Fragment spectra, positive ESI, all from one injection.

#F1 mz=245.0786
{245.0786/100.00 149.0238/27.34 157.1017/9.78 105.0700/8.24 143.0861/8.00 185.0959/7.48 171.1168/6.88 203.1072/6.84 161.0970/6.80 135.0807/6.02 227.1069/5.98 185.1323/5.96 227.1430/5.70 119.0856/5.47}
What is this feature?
Small ions: 143.0861 C11H11+, 135.0807 C9H11O+, 119.0856 C9H11+, 105.0700 C8H9+. It comes off at 9.0 min.

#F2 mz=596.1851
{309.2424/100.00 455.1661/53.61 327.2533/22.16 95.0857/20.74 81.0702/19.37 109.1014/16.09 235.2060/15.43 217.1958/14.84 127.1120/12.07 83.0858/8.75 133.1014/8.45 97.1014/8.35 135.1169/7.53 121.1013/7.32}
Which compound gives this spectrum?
Small ions: 135.1169 C10H15+, 133.1014 C10H13+, 127.1120 C8H15O+, 121.1013 C9H13+, 109.1014 C8H13+, 97.1014 C7H13+, 95.0857 C7H11+, 83.0858 C6H11+, 81.0702 C6H9+. It comes off at 9.1 min.

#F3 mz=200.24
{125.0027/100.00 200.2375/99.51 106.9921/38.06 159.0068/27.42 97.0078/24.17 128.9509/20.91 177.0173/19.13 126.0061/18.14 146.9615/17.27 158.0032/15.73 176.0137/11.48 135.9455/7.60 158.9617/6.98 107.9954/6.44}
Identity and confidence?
Likely inorganic or metal-containing ion. A better scan would help confirm this. Confidence 0.78. It comes off at 9.1 min.

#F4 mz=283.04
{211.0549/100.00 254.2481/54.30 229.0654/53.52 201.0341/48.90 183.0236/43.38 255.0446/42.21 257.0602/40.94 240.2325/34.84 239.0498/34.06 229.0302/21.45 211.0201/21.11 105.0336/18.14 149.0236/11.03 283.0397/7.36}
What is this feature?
No annotation. It comes off at 9.0 min.

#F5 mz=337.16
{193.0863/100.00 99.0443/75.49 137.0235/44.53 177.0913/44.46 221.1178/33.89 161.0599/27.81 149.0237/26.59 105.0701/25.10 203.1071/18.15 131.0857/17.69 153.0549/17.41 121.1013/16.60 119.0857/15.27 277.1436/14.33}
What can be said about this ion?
Small ions: 153.0549 C8H9O3+, 131.0857 C10H11+, 121.1013 C9H13+, 119.0857 C9H11+, 105.0701 C8H9+, 99.0443 C5H7O2+. It comes off at 8.9 min.

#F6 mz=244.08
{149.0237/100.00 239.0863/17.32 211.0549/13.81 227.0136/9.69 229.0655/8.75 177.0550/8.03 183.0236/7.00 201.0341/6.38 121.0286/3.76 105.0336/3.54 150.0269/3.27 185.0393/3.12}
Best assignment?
Reads as calcium adduct ion (CaC10H20O2S+). Confidence 0.56. It comes off at 9.0 min.

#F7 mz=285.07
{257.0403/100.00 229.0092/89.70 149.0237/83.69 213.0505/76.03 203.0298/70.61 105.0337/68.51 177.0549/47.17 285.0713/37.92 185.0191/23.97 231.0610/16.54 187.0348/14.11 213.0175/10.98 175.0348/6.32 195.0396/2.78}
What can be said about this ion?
Reads as calcium adduct ion (CaC9H17N4O2S+). Confidence 0.62. It comes off at 9.0 min.

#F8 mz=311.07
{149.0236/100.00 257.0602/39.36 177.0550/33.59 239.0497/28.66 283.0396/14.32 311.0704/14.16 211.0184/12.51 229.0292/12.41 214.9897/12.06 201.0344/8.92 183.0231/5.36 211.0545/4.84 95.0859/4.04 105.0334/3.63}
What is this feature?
Reads as calcium adduct ion (CaC15H15N2O3+). Confidence 0.56. It comes off at 9.1 min.

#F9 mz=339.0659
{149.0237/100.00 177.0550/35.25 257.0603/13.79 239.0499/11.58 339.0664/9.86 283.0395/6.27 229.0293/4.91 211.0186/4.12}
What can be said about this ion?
Reads as calcium adduct ion (CaC16H15N2O4+). Confidence 0.51. It comes off at 9.0 min.

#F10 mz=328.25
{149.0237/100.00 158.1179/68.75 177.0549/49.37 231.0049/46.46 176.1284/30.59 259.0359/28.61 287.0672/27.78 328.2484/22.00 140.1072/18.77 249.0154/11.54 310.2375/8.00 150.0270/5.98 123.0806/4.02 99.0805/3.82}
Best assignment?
Small ions: 158.1179 C8H16NO2+, 140.1072 C8H14NO+. It comes off at 8.9 min.

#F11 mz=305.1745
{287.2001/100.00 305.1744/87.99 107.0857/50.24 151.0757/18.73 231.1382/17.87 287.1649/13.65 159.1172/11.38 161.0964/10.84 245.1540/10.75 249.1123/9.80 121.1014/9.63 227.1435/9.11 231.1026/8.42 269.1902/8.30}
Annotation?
Small ions: 159.1172 C12H15+, 121.1014 C9H13+, 107.0857 C8H11+. It comes off at 8.9 min.

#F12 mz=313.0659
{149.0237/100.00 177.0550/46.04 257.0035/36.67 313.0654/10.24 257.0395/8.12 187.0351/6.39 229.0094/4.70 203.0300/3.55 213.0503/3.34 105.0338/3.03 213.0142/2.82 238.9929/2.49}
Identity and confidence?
No annotation. It comes off at 9.1 min.

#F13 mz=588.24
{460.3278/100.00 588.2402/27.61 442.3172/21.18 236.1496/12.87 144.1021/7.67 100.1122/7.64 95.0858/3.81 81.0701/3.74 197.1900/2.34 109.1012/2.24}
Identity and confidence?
Small ions: 144.1021 C7H14NO2+, 100.1122 C6H14N+. It comes off at 9.1 min.

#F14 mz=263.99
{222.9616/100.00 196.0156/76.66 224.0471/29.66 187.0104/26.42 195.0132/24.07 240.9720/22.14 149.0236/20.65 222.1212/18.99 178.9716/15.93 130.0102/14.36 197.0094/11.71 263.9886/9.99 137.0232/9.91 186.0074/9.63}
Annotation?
Likely inorganic or metal-containing ion. A better scan would help confirm this. Confidence 0.78. It comes off at 8.9 min.

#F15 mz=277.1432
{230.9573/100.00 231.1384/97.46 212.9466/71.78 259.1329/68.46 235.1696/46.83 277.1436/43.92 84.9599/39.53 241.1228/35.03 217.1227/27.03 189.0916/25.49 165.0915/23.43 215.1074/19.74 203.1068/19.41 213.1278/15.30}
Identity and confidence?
Unassigned. It comes off at 9.1 min.

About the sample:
Organism listed for the study: Pseudonitzschia
Mass spectrometer: Q-Exactive
Preparation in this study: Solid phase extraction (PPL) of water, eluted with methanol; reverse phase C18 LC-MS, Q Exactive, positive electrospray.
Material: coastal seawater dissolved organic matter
Extract: unfiltered
Setting: coastal seawater site
Data set: Pseudonitzschia Metabolomes
Keywords: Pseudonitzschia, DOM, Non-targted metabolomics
